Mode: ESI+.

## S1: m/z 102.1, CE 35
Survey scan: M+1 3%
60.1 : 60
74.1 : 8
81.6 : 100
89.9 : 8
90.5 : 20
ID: Best ion formula, uncertain: C5H12NO+. This scan alone may not settle the call. tR 42.8 min.

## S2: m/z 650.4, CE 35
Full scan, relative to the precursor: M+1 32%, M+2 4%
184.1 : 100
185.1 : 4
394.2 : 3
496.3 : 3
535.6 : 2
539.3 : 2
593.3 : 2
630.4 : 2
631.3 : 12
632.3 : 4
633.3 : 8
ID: Best ion formula, uncertain: C33H65NO9P+. This scan alone may not settle the call. tR 44.8 min.

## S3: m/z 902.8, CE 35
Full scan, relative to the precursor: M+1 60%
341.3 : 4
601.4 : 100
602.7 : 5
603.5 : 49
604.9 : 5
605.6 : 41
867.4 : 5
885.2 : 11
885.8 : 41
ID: Best ion formula, uncertain: C57H108NO6+. This scan alone may not settle the call. tR 53.3 min.

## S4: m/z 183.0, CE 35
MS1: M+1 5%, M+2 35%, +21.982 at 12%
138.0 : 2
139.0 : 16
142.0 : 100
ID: Likely inorganic or metal-containing ion. tR 57.0 min.

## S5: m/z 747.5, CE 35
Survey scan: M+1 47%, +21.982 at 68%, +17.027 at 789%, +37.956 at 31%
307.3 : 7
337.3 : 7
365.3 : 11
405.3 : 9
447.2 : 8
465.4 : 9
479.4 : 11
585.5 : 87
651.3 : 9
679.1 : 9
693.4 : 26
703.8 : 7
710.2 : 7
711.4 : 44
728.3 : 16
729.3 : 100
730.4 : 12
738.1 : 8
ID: Best ion formula, uncertain: C43H71O10+. This scan alone may not settle the call. tR 49.3 min.

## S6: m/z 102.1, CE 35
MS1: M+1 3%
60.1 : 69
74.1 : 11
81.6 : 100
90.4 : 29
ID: Composition C5H12NO+; not identified further. This scan alone may not settle the call. tR 42.3 min.

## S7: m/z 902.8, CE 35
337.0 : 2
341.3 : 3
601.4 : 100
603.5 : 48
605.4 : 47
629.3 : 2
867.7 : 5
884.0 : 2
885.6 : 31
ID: Best ion formula, uncertain: C57H108NO6+. tR 56.3 min.

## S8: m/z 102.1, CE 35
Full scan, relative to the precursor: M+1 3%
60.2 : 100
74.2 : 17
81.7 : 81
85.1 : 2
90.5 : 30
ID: Best ion formula, uncertain: C5H12NO+. This scan alone may not settle the call. tR 43.9 min.

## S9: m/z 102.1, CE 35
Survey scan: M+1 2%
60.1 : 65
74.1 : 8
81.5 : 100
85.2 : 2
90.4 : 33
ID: Composition C5H12NO+; not identified further. This scan alone may not settle the call. tR 42.6 min.

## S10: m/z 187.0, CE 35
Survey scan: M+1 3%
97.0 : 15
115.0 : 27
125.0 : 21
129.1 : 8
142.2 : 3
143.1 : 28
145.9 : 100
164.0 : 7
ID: Likely inorganic or metal-containing ion. This scan alone may not settle the call. tR 57.0 min.

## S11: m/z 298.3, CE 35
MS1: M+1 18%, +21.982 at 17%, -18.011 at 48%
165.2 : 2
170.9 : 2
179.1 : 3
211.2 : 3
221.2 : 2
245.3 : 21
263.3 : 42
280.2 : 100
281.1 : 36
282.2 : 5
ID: Best ion formula, uncertain: C18H36NO2+. This scan alone may not settle the call. tR 48.1 min.

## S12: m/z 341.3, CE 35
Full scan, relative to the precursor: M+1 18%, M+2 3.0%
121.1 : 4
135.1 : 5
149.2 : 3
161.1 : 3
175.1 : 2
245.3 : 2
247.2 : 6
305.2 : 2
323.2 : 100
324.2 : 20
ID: Best ion formula, uncertain: C20H37O2S+. This scan alone may not settle the call. tR 42.5 min.

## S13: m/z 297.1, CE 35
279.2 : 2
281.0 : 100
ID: Likely siloxane background ion. This scan alone may not settle the call. tR 42.2 min.

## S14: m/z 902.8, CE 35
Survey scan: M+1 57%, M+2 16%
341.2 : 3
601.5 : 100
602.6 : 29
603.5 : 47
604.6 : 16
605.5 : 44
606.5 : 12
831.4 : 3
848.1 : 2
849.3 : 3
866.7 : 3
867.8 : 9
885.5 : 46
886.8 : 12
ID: Best ion formula, uncertain: C57H108NO6+. tR 51.5 min.

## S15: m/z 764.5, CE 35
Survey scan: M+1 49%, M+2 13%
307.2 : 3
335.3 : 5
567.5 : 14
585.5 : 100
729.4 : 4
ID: Best ion formula, uncertain: C43H74NO10+. Another ion of the same compound would help confirm this. tR 49.4 min.

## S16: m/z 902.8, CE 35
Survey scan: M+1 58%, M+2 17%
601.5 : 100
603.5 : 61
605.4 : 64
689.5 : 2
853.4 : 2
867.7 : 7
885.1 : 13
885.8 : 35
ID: Best ion formula, uncertain: C57H108NO6+. tR 52.2 min.

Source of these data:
Listed for the study as a whole: Physcomitrium patens, blank sample
Acquired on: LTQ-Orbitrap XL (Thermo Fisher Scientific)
Run details: treatment: control; organism: Physcomitrium patens; strain: Gransden; tissue: gametophore
Study: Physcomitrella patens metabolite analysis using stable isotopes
